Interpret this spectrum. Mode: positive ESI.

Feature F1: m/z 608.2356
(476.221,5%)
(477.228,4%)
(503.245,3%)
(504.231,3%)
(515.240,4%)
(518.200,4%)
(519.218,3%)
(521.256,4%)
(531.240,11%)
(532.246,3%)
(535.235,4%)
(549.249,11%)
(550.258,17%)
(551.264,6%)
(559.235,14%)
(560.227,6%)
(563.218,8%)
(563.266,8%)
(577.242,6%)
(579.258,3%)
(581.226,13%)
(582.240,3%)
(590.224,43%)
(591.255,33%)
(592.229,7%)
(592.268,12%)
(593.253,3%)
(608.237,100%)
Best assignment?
Precursor loses H2O to 590.224, HCN to 581.226. tR 506 s.

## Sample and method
Source given for the study: food metagenome
Instrument: maXis
Preparation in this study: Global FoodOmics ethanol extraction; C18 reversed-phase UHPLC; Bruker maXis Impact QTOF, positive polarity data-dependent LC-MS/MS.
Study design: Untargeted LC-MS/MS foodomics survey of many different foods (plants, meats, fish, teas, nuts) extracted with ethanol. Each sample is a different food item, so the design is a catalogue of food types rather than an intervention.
Extract: ethanol
Setting: food
Material: Garden Broccoli from heirloom seeds
Method: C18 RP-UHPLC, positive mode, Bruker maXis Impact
Food type: Broccoli_raw
Dataset: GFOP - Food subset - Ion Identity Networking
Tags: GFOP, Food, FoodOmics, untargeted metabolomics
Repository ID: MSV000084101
